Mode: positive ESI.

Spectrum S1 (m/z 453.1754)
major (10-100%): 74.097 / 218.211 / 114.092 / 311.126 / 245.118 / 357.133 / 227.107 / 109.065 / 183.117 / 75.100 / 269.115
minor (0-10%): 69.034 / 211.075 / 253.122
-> Ion formula probably C22H29O10+. A better scan would help confirm this. Much of the strong signal is not assigned to this ion. RT = 273 s

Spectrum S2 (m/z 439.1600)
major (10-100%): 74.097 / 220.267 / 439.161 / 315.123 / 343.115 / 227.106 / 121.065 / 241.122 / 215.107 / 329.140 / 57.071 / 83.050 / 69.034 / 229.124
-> Ion formula probably C21H27O10+. A better scan would help confirm this. RT = 266 s.
Peak formulas, by exact mass: 439.161 = C21H27O10+ precursor | 329.140 = C19H21O5+ (C2H6O5 lost) | 315.123 = C18H19O5+ (C3H8O5 lost) | 241.122 = C16H17O2+ (C5H10O8 lost) | 229.124 = C15H17O2+ | 215.107 = C14H15O2+ | 121.065 = C8H9O+ | 83.050 = C5H7O+ | 69.034 = C4H5O+ | 57.071 = C4H9+

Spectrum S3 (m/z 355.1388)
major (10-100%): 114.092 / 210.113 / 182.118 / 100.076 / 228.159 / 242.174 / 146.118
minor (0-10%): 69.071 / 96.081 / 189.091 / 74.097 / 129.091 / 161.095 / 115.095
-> Ion formula probably C17H23O8+. A better scan would help confirm this. Much of the strong signal is not assigned to this ion. RT = 277 s

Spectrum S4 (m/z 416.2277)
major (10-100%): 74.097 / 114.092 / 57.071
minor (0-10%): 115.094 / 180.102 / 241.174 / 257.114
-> Ion formula probably C20H34NO8+. A better scan would help confirm this. RT = 274 s.
Peak formulas, by exact mass: 114.092 = C6H12NO+ | 74.097 = C4H12N+ | 57.071 = C4H9+

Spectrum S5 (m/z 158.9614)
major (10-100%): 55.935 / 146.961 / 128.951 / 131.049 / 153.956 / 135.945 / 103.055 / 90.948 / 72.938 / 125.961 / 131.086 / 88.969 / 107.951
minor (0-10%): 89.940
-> Likely inorganic or metal-containing ion. RT = 274 s

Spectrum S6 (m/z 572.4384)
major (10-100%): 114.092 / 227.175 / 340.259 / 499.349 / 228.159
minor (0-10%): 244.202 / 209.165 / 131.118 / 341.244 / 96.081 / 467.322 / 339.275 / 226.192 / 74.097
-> Ion formula probably C29H58N5O6+. This ion alone may not settle the call. RT = 264 s.
Peak formulas, by exact mass: 244.202 = C12H26N3O2+ | 228.159 = C12H22NO3+ | 227.175 = C12H23N2O2+ | 226.192 = C12H24N3O+ | 209.165 = C12H21N2O+ | 131.118 = C6H15N2O+ | 114.092 = C6H12NO+ | 96.081 = C6H10N+ | 74.097 = C4H12N+

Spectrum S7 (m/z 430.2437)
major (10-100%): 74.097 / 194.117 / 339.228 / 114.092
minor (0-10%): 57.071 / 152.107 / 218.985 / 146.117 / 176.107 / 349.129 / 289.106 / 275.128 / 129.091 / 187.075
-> Small ions: 152.107 C9H14NO+, 114.092 C6H12NO+, 74.097 C4H12N+, 57.071 C4H9+. RT = 277 s

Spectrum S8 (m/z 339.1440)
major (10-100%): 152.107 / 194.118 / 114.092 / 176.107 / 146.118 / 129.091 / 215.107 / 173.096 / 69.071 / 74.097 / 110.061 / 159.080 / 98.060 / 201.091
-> C17H23O7+; most likely C17H22O7 as [M+H]+. No structure assigned. Much of the strong signal is not assigned to this ion. RT = 276 s

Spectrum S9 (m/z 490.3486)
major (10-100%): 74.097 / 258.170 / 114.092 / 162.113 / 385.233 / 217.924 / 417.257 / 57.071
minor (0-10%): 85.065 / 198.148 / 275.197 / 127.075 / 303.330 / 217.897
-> Small ions: 162.113 C7H16NO3+, 114.092 C6H12NO+, 85.065 C5H9O+, 74.097 C4H12N+. RT = 271 s

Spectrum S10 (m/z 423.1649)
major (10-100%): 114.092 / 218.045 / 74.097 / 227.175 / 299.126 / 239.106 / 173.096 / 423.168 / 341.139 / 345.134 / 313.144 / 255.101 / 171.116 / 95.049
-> The ion is C21H27O9+. A better scan would help confirm this. RT = 279 s

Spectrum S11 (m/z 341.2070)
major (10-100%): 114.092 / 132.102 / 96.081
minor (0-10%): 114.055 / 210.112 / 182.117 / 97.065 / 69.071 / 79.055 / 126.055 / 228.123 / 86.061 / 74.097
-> C17H29N2O5+; most likely C17H28N2O5 as [M+H]+. No structure assigned. RT = 270 s.
Peak formulas, by exact mass: 210.112 = C11H16NO3+ (C6H13NO2 lost) | 182.117 = C10H16NO2+ (C7H13NO3 lost) | 132.102 = C6H14NO2+ | 114.092 = C6H12NO+ | 114.055 = C5H8NO2+ | 96.081 = C6H10N+
Structure candidates for C17H28N2O5 [M+H]+, most likely first: CC1CC(=O)N(CCCCCC(=O)NCCCCCC(=O)O)C1=O (in silico) 14% | something else 86%

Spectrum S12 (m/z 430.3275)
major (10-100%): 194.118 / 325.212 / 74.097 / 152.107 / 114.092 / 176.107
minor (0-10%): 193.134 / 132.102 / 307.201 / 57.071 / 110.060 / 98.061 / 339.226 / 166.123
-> Small ions: 132.102 C6H14NO2+, 114.092 C6H12NO+, 74.097 C4H12N+. RT = 270 s

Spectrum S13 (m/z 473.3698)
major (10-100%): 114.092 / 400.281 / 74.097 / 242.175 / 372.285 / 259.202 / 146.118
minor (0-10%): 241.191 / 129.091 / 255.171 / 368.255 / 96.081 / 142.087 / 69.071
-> Small ions: 146.118 C7H16NO2+, 129.091 C7H13O2+, 114.092 C6H12NO+, 74.097 C4H12N+. Formula candidates: C24H49N4O5+ (score 0.11, explains 63%). RT = 280 s

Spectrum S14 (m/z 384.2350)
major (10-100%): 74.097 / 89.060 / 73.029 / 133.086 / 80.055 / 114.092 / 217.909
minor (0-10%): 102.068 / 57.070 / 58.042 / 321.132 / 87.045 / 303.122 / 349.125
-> Small ions: 133.086 C6H13O3+, 114.092 C6H12NO+, 89.060 C4H9O2+, 74.097 C4H12N+, 73.029 C3H5O2+, 57.070 C4H9+. Possible markers: 133.086 (polyethylene glycol unit), 89.060 (polyethylene glycol unit). RT = 266 s

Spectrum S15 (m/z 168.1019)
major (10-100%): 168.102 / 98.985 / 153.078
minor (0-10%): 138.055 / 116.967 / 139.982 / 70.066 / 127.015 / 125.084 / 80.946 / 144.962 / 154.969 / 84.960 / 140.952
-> Ion formula probably C9H14NO2+. The call may need more than this one scan. RT = 269 s.
Peak formulas, by exact mass: 168.102 = C9H14NO2+ precursor | 153.078 = C8H11NO2+• | 138.055 = C7H8NO2+ (C2H6 lost) | 70.066 = C4H8N+ (C5H6O2 lost)

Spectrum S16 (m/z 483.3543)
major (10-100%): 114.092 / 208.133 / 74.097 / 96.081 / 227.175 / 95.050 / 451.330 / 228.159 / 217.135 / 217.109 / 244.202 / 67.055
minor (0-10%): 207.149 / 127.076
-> C25H47N4O5+; most likely C25H46N4O5 as [M+H]+. No structure assigned. RT = 268 s.
Peak formulas, by exact mass: 451.330 = C24H43N4O4+ (CH4O lost) | 244.202 = C12H26N3O2+ | 228.159 = C12H22NO3+ | 227.175 = C12H23N2O2+ | 217.109 = C11H13N4O+ | 208.133 = C12H18NO2+ | 207.149 = C12H19N2O+ | 127.076 = C7H11O2+ | 114.092 = C6H12NO+ | 96.081 = C6H10N+ | 95.050 = C6H7O+ | 74.097 = C4H12N+ | 67.055 = C5H7+

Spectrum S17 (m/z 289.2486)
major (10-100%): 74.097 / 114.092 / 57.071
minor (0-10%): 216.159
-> Formula candidates: C15H33N2O3+ (score 0.75, explains 58%). The first would be C15H32N2O3 as [M+H]+. Assuming C15H33N2O3+: main product ions: 114.092 C6H12NO+, 74.097 C4H12N+, 57.071 C4H9+. RT = 265 s

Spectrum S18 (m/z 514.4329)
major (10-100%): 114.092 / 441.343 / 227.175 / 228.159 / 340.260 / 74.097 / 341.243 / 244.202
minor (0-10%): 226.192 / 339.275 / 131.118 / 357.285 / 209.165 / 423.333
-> Small ions: 131.118 C6H15N2O+, 114.092 C6H12NO+, 74.097 C4H12N+. RT = 279 s

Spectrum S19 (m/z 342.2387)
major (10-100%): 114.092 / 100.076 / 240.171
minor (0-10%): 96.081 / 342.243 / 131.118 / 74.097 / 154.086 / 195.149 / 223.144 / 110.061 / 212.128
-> C17H32N3O4+; most likely C17H31N3O4 as [M+H]+. No structure assigned. RT = 275 s.
Peak formulas, by exact mass: 342.243 = C17H32N3O4+ precursor | 240.171 = C12H22N3O2+ (C5H10O2 lost) | 195.149 = C11H19N2O+ (C6H13NO3 lost) | 154.086 = C8H12NO2+ (C9H20N2O2 lost) | 131.118 = C6H15N2O+ | 114.092 = C6H12NO+ | 100.076 = C5H10NO+ | 96.081 = C6H10N+ | 74.097 = C4H12N+

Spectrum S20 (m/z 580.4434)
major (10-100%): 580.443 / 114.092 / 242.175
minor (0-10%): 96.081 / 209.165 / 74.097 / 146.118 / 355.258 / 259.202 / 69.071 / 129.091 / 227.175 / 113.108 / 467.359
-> Small ions: 146.118 C7H16NO2+, 129.091 C7H13O2+, 114.092 C6H12NO+, 113.108 C6H13N2+, 96.081 C6H10N+, 74.097 C4H12N+, 69.071 C5H9+. Formula candidates: C31H58N5O5+ (score 0.26, explains 89%). RT = 273 s

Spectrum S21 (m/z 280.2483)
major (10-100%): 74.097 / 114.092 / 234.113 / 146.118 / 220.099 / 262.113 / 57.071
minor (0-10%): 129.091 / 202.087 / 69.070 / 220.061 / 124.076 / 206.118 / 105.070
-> Ion formula probably C14H34NO4+. This ion alone may not settle the call. RT = 266 s.
Peak formulas, by exact mass: 146.118 = C7H16NO2+ (C7H18O2 lost) | 129.091 = C7H13O2+ (C7H21NO2 lost) | 114.092 = C6H12NO+ (C8H22O3 lost) | 105.070 = C8H9+ (C6H25NO4 lost) | 74.097 = C4H12N+ | 69.070 = C5H9+ | 57.071 = C4H9+

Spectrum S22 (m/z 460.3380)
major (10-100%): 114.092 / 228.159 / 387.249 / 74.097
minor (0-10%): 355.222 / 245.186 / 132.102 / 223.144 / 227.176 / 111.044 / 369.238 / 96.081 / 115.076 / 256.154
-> Ion formula probably C23H46N3O6+. RT = 279 s.
Peak formulas, by exact mass: 245.186 = C12H25N2O3+ | 228.159 = C12H22NO3+ | 227.176 = C12H23N2O2+ | 223.144 = C12H19N2O2+ | 132.102 = C6H14NO2+ | 114.092 = C6H12NO+ | 74.097 = C4H12N+

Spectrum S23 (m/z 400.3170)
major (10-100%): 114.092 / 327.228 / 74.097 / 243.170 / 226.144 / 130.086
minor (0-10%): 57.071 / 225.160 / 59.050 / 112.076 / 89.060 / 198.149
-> Ion formula probably C21H42N3O4+. RT = 272 s.
Peak formulas, by exact mass: 243.170 = C12H23N2O3+ (C9H19NO lost) | 226.144 = C12H20NO3+ (C9H22N2O lost) | 225.160 = C12H21N2O2+ (C9H21NO2 lost) | 130.086 = C6H12NO2+ | 114.092 = C6H12NO+ | 74.097 = C4H12N+ | 57.071 = C4H9+

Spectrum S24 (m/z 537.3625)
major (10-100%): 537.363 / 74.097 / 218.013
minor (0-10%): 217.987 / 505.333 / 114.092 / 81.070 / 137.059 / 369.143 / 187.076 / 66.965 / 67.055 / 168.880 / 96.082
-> Small ions: 114.092 C6H12NO+, 81.070 C6H9+, 74.097 C4H12N+. RT = 268 s

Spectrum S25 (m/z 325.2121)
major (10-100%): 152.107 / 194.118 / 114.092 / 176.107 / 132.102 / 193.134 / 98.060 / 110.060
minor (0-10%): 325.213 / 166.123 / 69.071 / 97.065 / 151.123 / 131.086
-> C17H29N2O4+; most likely C17H28N2O4 as [M+H]+. No structure assigned. RT = 269 s.
Peak formulas, by exact mass: 325.213 = C17H29N2O4+ precursor | 194.118 = C11H16NO2+ (C6H13NO2 lost) | 193.134 = C11H17N2O+ (C6H12O3 lost) | 176.107 = C11H14NO+ (C6H15NO3 lost) | 166.123 = C10H16NO+ (C7H13NO3 lost) | 152.107 = C9H14NO+ (C8H15NO3 lost) | 132.102 = C6H14NO2+ (C11H15NO2 lost) | 114.092 = C6H12NO+ | 110.060 = C6H8NO+ | 98.060 = C5H8NO+
Structure candidates for C17H28N2O4 [M+H]+, most likely first: C#CCCC(=O)NCCCCCC(=O)NCCCCCC(=O)O (in silico) 10% | something else 90%

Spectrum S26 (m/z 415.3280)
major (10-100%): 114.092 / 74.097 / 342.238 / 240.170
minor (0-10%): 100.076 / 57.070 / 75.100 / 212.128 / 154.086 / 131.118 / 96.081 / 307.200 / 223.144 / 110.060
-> Small ions: 114.092 C6H12NO+, 100.076 C5H10NO+, 74.097 C4H12N+, 57.070 C4H9+. Formula candidates: C21H43N4O4+ (score 0.11, explains 65%). RT = 275 s

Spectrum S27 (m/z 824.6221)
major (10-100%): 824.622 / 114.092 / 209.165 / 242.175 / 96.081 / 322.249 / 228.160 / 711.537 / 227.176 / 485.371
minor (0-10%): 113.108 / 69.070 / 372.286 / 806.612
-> Ion formula probably C43H82N7O8+. RT = 272 s.
Peak formulas, by exact mass: 824.622 = C43H82N7O8+ precursor | 806.612 = C43H80N7O7+ (H2O lost) | 485.371 = C25H49N4O5+ | 372.286 = C19H38N3O4+ | 322.249 = C16H30N6O+• | 242.175 = C13H24NO3+ | 228.160 = C12H22NO3+ | 227.176 = C12H23N2O2+ | 209.165 = C12H21N2O+ | 114.092 = C6H12NO+ | 113.108 = C6H13N2+ | 96.081 = C6H10N+ | 69.070 = C5H9+
Structure candidates for C43H81N7O8 [M+H]+, most likely first: COC(=O)CCCCCNC(=O)CCCCCNC(=O)CCCCCNC(=O)CCCCCNC(=O)CCCCCNC(=O)CCCCCNC(=O)CCCCCN (in silico) 10% | something else 90%

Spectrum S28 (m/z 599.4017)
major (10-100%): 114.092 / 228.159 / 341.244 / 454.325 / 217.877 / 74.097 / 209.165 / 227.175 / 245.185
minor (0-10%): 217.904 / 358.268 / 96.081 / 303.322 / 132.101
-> [M+H]+ of C30H54N4O8; best candidate, uncertain: O=C(O)CCCCCNC(=O)CCCCCNC(=O)CCCCCNC(=O)CCCCCNC(=O)CCCCC(=O)O. Likely class: Fatty Acyls. RT = 279 s.
Peak formulas, by exact mass: 341.244 = C18H33N2O4+ | 228.159 = C12H22NO3+ | 227.175 = C12H23N2O2+ | 209.165 = C12H21N2O+ | 114.092 = C6H12NO+ | 96.081 = C6H10N+ | 74.097 = C4H12N+
Structure candidates for C30H54N4O8 [M+H]+, most likely first: O=C(O)CCCCCNC(=O)CCCCCNC(=O)CCCCCNC(=O)CCCCCNC(=O)CCCCC(=O)O 50% | something else 50%

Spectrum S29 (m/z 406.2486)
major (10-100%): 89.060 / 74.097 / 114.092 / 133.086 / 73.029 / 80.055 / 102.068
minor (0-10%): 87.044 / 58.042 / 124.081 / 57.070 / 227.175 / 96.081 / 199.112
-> Small ions: 133.086 C6H13O3+, 114.092 C6H12NO+, 89.060 C4H9O2+, 87.044 C4H7O2+, 74.097 C4H12N+, 57.070 C4H9+. Possible markers: 133.086 (polyethylene glycol unit), 89.060 (polyethylene glycol unit). RT = 272 s

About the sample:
Source given for the study: environmental samples
Mass spectrometer: Q Exactive
Sample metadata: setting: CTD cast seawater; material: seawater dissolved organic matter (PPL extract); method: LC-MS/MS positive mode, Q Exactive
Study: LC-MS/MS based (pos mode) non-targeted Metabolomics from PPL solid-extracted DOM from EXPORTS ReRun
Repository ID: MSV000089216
